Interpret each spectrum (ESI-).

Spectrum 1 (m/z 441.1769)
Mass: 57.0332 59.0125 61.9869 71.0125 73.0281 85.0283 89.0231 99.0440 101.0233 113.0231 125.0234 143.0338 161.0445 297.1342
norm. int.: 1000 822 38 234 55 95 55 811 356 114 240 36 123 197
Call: Ranked ion formulas (unconfirmed): C22H25N4O6- (score 0.28, explains 93%). Energy setting: 27.5.

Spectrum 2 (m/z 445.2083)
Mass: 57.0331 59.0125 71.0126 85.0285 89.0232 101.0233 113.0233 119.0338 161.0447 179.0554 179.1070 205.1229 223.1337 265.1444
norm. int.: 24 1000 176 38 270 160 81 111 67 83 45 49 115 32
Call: Ion formula probably C21H33O10-. This spectrum alone may not be enough to confirm it. Energy setting: 27.5.

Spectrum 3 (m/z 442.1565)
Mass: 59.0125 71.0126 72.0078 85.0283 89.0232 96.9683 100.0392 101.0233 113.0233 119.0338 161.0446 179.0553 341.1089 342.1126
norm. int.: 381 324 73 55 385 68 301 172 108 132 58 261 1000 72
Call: Ion formula C16H28NO13-; adduct and structure open. Energy setting: 27.5.

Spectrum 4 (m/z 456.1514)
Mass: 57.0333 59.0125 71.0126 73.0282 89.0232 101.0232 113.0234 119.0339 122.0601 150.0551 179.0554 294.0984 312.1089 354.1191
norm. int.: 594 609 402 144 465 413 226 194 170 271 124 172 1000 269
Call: Likely amygdalin, N#CC(OC1OC(COC2OC(CO)C(O)C(O)C2O)C(O)C(O)C1O)c1ccccc1 or a close isomer (C20H27NO11, [M-H]-). Energy setting: 27.5.

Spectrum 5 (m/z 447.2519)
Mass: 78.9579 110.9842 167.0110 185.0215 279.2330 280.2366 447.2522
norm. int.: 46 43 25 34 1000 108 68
assignment: - - - - [C18H31O2-] - [C22H40O7P- precursor]
Call: [M-H]- of C22H41O7P; a weak lead is CCCCCC=CCC=CCCCCCCCC(=O)OCC(O)COP(=O)(O)OC or something close to it. Likely class: Glycerophospholipids. Energy setting: 27.5.
Ranked candidates for C22H41O7P [M-H]-: CCCCCC=CCC=CCCCCCCCC(=O)OCC(O)COP(=O)(O)OC 0.56; CCCCCC=CCC=CCCCCCCCC(=O)OC(CO)COP(=O)(O)OC (in silico) 0.06; none of these 0.38

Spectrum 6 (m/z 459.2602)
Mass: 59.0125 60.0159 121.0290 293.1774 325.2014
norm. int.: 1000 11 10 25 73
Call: Ranked ion formulas (unconfirmed): C24H35N4O5- (score 0.13, explains 87%). Energy setting: 27.5.

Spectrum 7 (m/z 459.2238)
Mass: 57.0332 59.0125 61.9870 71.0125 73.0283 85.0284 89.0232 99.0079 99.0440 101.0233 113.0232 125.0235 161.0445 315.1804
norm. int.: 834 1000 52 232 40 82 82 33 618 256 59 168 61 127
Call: Ranked ion formulas (unconfirmed): C23H31N4O6- (score 0.23, explains 90%). Energy setting: 27.5.

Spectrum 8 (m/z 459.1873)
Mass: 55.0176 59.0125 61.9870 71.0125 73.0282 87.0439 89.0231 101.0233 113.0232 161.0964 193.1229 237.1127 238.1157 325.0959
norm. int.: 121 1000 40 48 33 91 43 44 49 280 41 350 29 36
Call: Ranked ion formulas (unconfirmed): C22H27N4O7- (score 0.09, explains 91%). Energy setting: 27.5.

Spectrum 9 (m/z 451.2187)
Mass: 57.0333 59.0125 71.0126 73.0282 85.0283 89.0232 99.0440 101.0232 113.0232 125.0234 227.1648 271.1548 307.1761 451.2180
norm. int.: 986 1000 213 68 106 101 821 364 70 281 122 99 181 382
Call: Ranked ion formulas (unconfirmed): C21H31N4O7- (score 0.10, explains 98%). Energy setting: 27.5.

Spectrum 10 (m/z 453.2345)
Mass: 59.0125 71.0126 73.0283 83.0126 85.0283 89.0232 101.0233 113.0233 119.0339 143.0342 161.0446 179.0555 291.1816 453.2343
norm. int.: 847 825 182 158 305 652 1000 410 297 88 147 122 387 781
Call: Ranked ion formulas (unconfirmed): C21H33N4O7- (score 0.16, explains 97%). Neutral losses: C6H10O5 to 291.1816. Energy setting: 27.5.

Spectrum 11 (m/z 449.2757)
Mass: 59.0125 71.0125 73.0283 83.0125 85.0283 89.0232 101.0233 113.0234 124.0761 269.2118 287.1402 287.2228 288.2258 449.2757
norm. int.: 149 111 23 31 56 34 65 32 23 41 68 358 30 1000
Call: Ranked ion formulas (unconfirmed): C23H37N4O5- (score 0.30, explains 86%). Neutral losses: C6H10O5 to 287.2228. Energy setting: 27.5.

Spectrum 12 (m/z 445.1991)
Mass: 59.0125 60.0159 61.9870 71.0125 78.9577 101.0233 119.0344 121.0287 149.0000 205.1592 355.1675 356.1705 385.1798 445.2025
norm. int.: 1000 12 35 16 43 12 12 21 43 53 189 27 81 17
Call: Not annotated. Energy setting: 27.5.

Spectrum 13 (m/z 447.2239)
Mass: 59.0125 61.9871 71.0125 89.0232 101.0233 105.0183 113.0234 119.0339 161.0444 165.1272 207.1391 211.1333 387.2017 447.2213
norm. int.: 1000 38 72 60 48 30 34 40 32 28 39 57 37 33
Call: Ranked ion formulas (unconfirmed): C22H31N4O6- (score 0.38, explains 86%). Energy setting: 27.5.

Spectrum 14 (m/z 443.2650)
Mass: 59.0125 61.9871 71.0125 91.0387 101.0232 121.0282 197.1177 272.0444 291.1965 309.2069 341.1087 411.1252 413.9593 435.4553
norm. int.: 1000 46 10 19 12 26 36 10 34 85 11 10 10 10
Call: Ion formula probably C23H39O8-. This spectrum alone may not be enough to confirm it. Energy setting: 27.5.

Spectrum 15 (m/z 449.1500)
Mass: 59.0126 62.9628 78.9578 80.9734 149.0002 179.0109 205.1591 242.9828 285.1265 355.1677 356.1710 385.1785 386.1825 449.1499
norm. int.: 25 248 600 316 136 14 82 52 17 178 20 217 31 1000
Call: Ion C19H31O8P2-, likely [M-H]- of C19H32O8P2; structure open. Energy setting: 27.5.

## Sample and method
Organism listed for the study: Polygonatum cyrtonema
MS platform: Q Exactive
Study: Reference metabolome of Polygonatum cyrtonema, several tissues, redundant spectra removed
